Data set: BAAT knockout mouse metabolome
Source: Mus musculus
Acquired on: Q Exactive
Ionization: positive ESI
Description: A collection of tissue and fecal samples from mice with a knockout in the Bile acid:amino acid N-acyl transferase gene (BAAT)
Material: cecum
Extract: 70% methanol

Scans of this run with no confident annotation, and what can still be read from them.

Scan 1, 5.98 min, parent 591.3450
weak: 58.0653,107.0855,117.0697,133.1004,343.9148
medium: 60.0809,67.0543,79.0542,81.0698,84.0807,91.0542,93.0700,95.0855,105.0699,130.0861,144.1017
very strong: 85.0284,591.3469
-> Small ions: 144.1017 C7H14NO2+, 130.0861 C6H12NO2+, 117.0697 C9H9+, 107.0855 C8H11+, 105.0699 C8H9+, 95.0855 C7H11+, 93.0700 C7H9+, 91.0542 C7H7+, 85.0284 C4H5O2+, 84.0807 C5H10N+, 81.0698 C6H9+, 79.0542 C6H7+, 67.0543 C5H7+, 60.0809 C3H10N+, 58.0653 C3H8N+. Possible markers: 91.0542 (benzyl or tropylium), 85.0284 (the acylcarnitine marker), 84.0807 (lysine or pipecolate immonium). Ranked ion formulas (unconfirmed): C32H51N2O6S+ 0.16. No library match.

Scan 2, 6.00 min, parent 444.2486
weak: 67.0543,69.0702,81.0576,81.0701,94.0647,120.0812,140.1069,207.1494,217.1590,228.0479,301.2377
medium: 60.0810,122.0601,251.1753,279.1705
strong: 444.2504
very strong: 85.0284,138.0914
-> Ranked ion formulas (unconfirmed): C24H34N3O5+ 0.58. Top candidate: [M+H]+ of C24H33N3O5. Under C24H34N3O5+: fragments: 279.1705 C15H23N2O3+, 251.1753 C14H23N2O2+, 217.1590 C15H21O+, 207.1494 C12H19N2O+, 140.1069 C8H14NO+, 138.0914 C8H12NO+, 122.0601 C7H8NO+, 120.0812 C8H10N+, 94.0647 C6H8N+, 85.0284 C4H5O2+, 81.0701 C6H9+, 69.0702 C5H9+, 67.0543 C5H7+, 60.0810 C3H10N+. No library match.

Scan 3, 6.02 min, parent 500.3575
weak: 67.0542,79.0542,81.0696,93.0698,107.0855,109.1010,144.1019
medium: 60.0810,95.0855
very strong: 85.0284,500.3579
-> Tentatively the lipid CAR 20:2;O3 (C27H49NO7, [M+H]+).
Peak assignments: m/z 500.3579 precursor; m/z 144.1019 C7H14NO2+; m/z 109.1010 C8H13+; m/z 107.0855 C8H11+; m/z 95.0855 C7H11+; m/z 93.0698 C7H9+; m/z 85.0284 C4H5O2+; m/z 81.0696 C6H9+; m/z 79.0542 C6H7+; m/z 67.0542 C5H7+; m/z 60.0810 C3H10N+

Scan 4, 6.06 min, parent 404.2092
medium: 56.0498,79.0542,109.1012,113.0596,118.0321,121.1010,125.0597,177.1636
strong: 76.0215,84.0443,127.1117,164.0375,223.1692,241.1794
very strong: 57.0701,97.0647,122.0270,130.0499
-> Likely formula C19H33NO6S ([M+H]+, ion C19H34NO6S+).
Peak assignments: m/z 241.1794 C14H25O3+; m/z 223.1692 C14H23O2+; m/z 177.1636 C13H21+; m/z 164.0375 C5H10NO3S+; m/z 130.0499 C5H8NO3+; m/z 127.1117 C8H15O+; m/z 125.0597 C7H9O2+; m/z 122.0270 C3H8NO2S+; m/z 121.1010 C9H13+; m/z 118.0321 C4H8NOS+; m/z 113.0596 C6H9O2+; m/z 109.1012 C8H13+; m/z 97.0647 C6H9O+; m/z 84.0443 C4H6NO+; m/z 79.0542 C6H7+; m/z 76.0215 C2H6NS+; m/z 57.0701 C4H9+; m/z 56.0498 C3H6N+

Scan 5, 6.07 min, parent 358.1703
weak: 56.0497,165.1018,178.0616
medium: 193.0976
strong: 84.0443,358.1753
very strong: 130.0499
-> Small ions: 165.1018 C9H13N2O+, 130.0499 C5H8NO3+, 84.0443 C4H6NO+, 56.0497 C3H6N+. Possible markers: 84.0443 (glutamate or glutamine fragment). Formula: undetermined. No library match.

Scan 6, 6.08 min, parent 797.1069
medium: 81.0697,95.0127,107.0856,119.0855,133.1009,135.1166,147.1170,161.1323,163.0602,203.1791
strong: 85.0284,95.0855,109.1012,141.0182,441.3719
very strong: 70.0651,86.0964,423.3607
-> Small ions: 163.0602 C6H11O5+, 161.1323 C12H17+, 147.1170 C11H15+, 141.0182 C6H5O4+, 135.1166 C10H15+, 133.1009 C10H13+, 119.0855 C9H11+, 109.1012 C8H13+, 107.0856 C8H11+, 95.0855 C7H11+, 95.0127 C5H3O2+, 86.0964 C5H12N+, 85.0284 C4H5O2+, 81.0697 C6H9+, 70.0651 C4H8N+. Possible markers: 163.0602 (hexose oxonium), 86.0964 (leucine or isoleucine immonium), 70.0651 (proline immonium). Formula: undetermined. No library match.

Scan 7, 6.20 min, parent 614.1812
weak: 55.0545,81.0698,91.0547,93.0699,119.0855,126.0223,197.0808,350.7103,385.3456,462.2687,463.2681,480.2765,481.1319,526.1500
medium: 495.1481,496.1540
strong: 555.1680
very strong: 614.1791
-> Small ions: 119.0855 C9H11+, 93.0699 C7H9+, 91.0547 C7H7+, 81.0698 C6H9+, 55.0545 C4H7+. Formula: undetermined. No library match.

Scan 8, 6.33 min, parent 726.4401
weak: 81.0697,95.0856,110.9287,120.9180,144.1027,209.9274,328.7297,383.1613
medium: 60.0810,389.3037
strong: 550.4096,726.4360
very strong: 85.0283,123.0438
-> Mass differences fit C6H8O6 to 550.4096. Small ions: 123.0438 C7H7O2+, 95.0856 C7H11+, 85.0283 C4H5O2+, 81.0697 C6H9+, 60.0810 C3H10N+. Possible markers: 85.0283 (the acylcarnitine marker). Ranked ion formulas (unconfirmed): C36H65NNaO12+ 0.41; C38H64NO12+ 0.17. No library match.

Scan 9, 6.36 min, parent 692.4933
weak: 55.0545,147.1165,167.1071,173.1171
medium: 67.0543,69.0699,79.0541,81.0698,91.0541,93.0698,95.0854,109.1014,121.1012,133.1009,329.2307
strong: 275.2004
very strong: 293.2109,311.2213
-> Ranked ion formulas (unconfirmed): C36H70NO11+ 0.61. Top candidate: [M+NH4]+ of C36H66O11. Under C36H70NO11+: fragment formulas: 311.2213 C18H31O4+, 293.2109 C18H29O3+, 275.2004 C18H27O2+, 173.1171 C9H17O3+, 167.1071 C10H15O2+, 147.1165 C11H15+, 133.1009 C10H13+, 121.1012 C9H13+, 109.1014 C8H13+, 95.0854 C7H11+, 93.0698 C7H9+, 91.0541 C7H7+, 81.0698 C6H9+, 79.0541 C6H7+, 69.0699 C5H9+, 67.0543 C5H7+, 55.0545 C4H7+. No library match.

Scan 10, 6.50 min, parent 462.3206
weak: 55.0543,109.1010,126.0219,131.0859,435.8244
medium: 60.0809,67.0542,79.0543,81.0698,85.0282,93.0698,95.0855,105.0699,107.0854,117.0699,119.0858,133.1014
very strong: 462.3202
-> Tentatively the lipid CAR 20:5;O (C27H43NO5, [M+H]+).
Peak assignments: m/z 462.3202 precursor; m/z 133.1014 C10H13+; m/z 131.0859 C10H11+; m/z 119.0858 C9H11+; m/z 117.0699 C9H9+; m/z 109.1010 C8H13+; m/z 107.0854 C8H11+; m/z 105.0699 C8H9+; m/z 95.0855 C7H11+; m/z 93.0698 C7H9+; m/z 85.0282 C4H5O2+; m/z 81.0698 C6H9+; m/z 79.0543 C6H7+; m/z 67.0542 C5H7+; m/z 60.0809 C3H10N+; m/z 55.0543 C4H7+

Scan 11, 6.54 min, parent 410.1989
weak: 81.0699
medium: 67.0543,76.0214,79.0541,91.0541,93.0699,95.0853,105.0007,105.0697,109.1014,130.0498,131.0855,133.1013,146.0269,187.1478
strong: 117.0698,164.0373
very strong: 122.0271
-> Likely formula C21H31NO5S ([M+H]+, ion C21H32NO5S+).
Possible structures for C21H31NO5S [M+H]+ (probability): CCCCCC=CC=CC=CC=CC(CC(=O)O)SCC(NC(C)=O)C(=O)O (in silico), p=20%; none of these, p=80%
Peak assignments: m/z 187.1478 C14H19+; m/z 164.0373 C5H10NO3S+; m/z 146.0269 C5H8NO2S+; m/z 133.1013 C10H13+; m/z 131.0855 C10H11+; m/z 130.0498 C5H8NO3+; m/z 122.0271 C3H8NO2S+; m/z 117.0698 C9H9+; m/z 109.1014 C8H13+; m/z 105.0697 C8H9+; m/z 105.0007 C3H5O2S+; m/z 95.0853 C7H11+; m/z 93.0699 C7H9+; m/z 91.0541 C7H7+; m/z 81.0699 C6H9+; m/z 79.0541 C6H7+; m/z 76.0214 C2H6NS+; m/z 67.0543 C5H7+

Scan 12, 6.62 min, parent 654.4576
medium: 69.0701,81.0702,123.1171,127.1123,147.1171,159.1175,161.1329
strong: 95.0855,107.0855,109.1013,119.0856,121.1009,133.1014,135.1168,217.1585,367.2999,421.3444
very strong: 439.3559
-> Composition C36H64NO9+; not identified further.
Peak assignments: m/z 217.1585 C15H21O+; m/z 161.1329 C12H17+; m/z 159.1175 C12H15+; m/z 147.1171 C11H15+; m/z 135.1168 C10H15+; m/z 133.1014 C10H13+; m/z 127.1123 C8H15O+; m/z 123.1171 C9H15+; m/z 121.1009 C9H13+; m/z 119.0856 C9H11+; m/z 109.1013 C8H13+; m/z 107.0855 C8H11+; m/z 95.0855 C7H11+; m/z 81.0702 C6H9+; m/z 69.0701 C5H9+

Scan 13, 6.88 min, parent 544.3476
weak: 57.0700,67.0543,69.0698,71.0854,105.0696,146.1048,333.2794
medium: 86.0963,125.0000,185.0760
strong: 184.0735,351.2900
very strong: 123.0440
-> Small ions: 123.0440 C7H7O2+, 105.0696 C8H9+, 86.0963 C5H12N+, 71.0854 C5H11+, 69.0698 C5H9+, 67.0543 C5H7+, 57.0700 C4H9+. Formula: undetermined. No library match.

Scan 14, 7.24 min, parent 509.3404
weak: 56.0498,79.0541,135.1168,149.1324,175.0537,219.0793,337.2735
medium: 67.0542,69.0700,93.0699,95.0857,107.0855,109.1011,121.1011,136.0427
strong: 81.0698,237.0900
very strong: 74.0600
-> Ranked ion formulas (unconfirmed): C28H49N2O4S+ 0.68. Under C28H49N2O4S+: fragment formulas: 337.2735 C21H37O3+, 219.0793 C8H15N2O3S+, 149.1324 C11H17+, 136.0427 C4H10NO2S+, 135.1168 C10H15+, 121.1011 C9H13+, 109.1011 C8H13+, 107.0855 C8H11+, 95.0857 C7H11+, 93.0699 C7H9+, 81.0698 C6H9+, 79.0541 C6H7+, 74.0600 C3H8NO+, 69.0700 C5H9+, 67.0542 C5H7+, 56.0498 C3H6N+. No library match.

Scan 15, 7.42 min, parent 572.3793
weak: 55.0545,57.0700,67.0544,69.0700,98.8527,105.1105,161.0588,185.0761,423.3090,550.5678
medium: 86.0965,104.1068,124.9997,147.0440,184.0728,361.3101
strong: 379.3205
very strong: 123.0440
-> Small ions: 123.0440 C7H7O2+, 104.1068 C5H14NO+, 86.0965 C5H12N+, 69.0700 C5H9+, 67.0544 C5H7+, 57.0700 C4H9+, 55.0545 C4H7+. Possible markers: 104.1068 (choline). Formula: undetermined. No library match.

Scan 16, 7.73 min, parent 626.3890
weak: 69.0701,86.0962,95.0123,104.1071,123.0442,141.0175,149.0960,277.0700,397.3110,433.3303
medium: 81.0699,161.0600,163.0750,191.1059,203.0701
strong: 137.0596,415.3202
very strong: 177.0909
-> Likely formula C33H52O10 ([M+NH4]+, ion C33H56NO10+).
Peak assignments: m/z 433.3303 C27H45O4+; m/z 415.3202 C27H43O3+; m/z 397.3110 C27H41O2+; m/z 277.0700 C14H13O6+; m/z 203.0701 C12H11O3+; m/z 191.1059 C12H15O2+; m/z 177.0909 C11H13O2+; m/z 163.0750 C10H11O2+; m/z 161.0600 C10H9O2+; m/z 149.0960 C10H13O+; m/z 141.0175 C6H5O4+; m/z 137.0596 C8H9O2+; m/z 123.0442 C7H7O2+; m/z 95.0123 C5H3O2+; m/z 81.0699 C6H9+; m/z 69.0701 C5H9+

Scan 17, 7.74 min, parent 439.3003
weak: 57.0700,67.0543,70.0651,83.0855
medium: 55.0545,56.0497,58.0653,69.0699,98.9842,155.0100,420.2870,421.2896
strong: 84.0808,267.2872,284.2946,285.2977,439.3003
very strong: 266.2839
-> Likely formula C21H44NO6P ([M+H]+, ion C21H45NO6P+). The selected precursor is its M+1 isotope peak.

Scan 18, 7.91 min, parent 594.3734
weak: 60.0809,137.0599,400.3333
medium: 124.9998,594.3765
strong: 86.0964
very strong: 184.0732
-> Probably PC 21:1;O, C29H57NO9P, as [M]+.
Peak assignments: m/z 594.3765 precursor; m/z 184.0732 C5H15NO4P+; m/z 137.0599 C8H9O2+; m/z 124.9998 C2H6O4P+; m/z 86.0964 C5H12N+; m/z 60.0809 C3H10N+

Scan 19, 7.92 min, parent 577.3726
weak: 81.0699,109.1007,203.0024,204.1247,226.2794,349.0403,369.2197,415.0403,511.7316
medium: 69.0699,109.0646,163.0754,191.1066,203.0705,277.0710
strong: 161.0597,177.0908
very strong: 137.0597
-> Ranked ion formulas (unconfirmed): C33H53O8+ 0.83. Top candidate: [M+H]+ of C33H52O8. Under C33H53O8+: main product ions: 277.0710 C14H13O6+, 203.0705 C12H11O3+, 191.1066 C12H15O2+, 177.0908 C11H13O2+, 163.0754 C10H11O2+, 161.0597 C10H9O2+, 137.0597 C8H9O2+, 109.1007 C8H13+, 109.0646 C7H9O+, 81.0699 C6H9+, 69.0699 C5H9+. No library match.

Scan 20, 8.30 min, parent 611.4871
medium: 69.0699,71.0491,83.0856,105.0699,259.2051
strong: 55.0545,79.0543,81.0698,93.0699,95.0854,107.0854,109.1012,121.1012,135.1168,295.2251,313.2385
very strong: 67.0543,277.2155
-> Tentative composition C36H67O7+.
Possible structures for C36H68O8 [M+H-H2O]+ (probability): CCCCCC=CCC(O)C(O)CCCCCCCC(=O)OC(CCCCCCCC(=O)O)C(O)CCCCCCCCO (in silico), p=7%; CCCCCC=CCC(O)C(O)CCCCCCCC(=O)OC(CCCCCCCC(=O)O)C(O)CC(O)CCCCCC (in silico), p=6%; none of these, p=87%
Peak assignments: m/z 277.2155 C18H29O2+; m/z 259.2051 C18H27O+; m/z 135.1168 C10H15+; m/z 121.1012 C9H13+; m/z 109.1012 C8H13+; m/z 107.0854 C8H11+; m/z 105.0699 C8H9+; m/z 95.0854 C7H11+; m/z 93.0699 C7H9+; m/z 83.0856 C6H11+; m/z 81.0698 C6H9+; m/z 79.0543 C6H7+; m/z 71.0491 C4H7O+; m/z 69.0699 C5H9+; m/z 67.0543 C5H7+; m/z 55.0545 C4H7+

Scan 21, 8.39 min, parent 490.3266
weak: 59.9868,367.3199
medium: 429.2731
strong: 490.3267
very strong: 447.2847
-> Probably LPE O-18:0, C23H50NO6P, as [M+Na]+.
Peak assignments: m/z 490.3267 precursor; m/z 447.2847 C21H45NaO6P+ (C2H5N lost); m/z 429.2731 C21H43NaO5P+ (C2H7NO lost)

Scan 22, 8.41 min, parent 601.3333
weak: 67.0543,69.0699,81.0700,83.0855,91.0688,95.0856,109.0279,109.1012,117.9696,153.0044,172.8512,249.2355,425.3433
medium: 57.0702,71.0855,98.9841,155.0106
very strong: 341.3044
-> Probably LPI 18:0, C27H53O12P, as [M+H]+.
Peak assignments: m/z 341.3044 C21H41O3+; m/z 155.0106 C3H8O5P+; m/z 109.1012 C8H13+; m/z 109.0279 C6H5O2+; m/z 98.9841 H4O4P+; m/z 95.0856 C7H11+; m/z 83.0855 C6H11+; m/z 81.0700 C6H9+; m/z 71.0855 C5H11+; m/z 69.0699 C5H9+; m/z 67.0543 C5H7+; m/z 57.0702 C4H9+

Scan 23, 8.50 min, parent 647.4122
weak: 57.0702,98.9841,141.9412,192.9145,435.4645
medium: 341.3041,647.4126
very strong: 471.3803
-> Mass differences fit C6H8O6 to 471.3803. Ranked ion formulas (unconfirmed): C35H60NaO9+ 0.58. Top candidate: [M+Na]+ of C35H60O9. Under C35H60NaO9+: fragment formulas: 471.3803 C29H52NaO3+, 341.3041 C21H41O3+, 57.0702 C4H9+. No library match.

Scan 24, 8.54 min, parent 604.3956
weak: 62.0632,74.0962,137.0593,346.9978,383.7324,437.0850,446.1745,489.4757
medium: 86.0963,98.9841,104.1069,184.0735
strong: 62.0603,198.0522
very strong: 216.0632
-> Small ions: 104.1069 C5H14NO+, 86.0963 C5H12N+, 74.0962 C4H12N+, 62.0603 C2H8NO+. Possible markers: 104.1069 (choline). Ranked ion formulas (unconfirmed): C31H59NO8P+ 0.35. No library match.

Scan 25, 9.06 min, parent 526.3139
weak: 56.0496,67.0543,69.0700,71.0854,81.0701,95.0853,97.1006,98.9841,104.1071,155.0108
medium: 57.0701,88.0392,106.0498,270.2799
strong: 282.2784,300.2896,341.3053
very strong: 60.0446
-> Likely formula C24H48NO9P ([M+H]+, ion C24H49NO9P+). Likely class: Glycerophospholipids.
Peak assignments: m/z 341.3053 C21H41O3+; m/z 300.2896 C18H38NO2+; m/z 282.2784 C18H36NO+; m/z 270.2799 C17H36NO+; m/z 155.0108 C3H8O5P+; m/z 106.0498 C3H8NO3+; m/z 104.1071 C5H14NO+; m/z 98.9841 H4O4P+; m/z 97.1006 C7H13+; m/z 95.0853 C7H11+; m/z 88.0392 C3H6NO2+; m/z 81.0701 C6H9+; m/z 71.0854 C5H11+; m/z 69.0700 C5H9+; m/z 67.0543 C5H7+; m/z 60.0446 C2H6NO+; m/z 57.0701 C4H9+; m/z 56.0496 C3H6N+
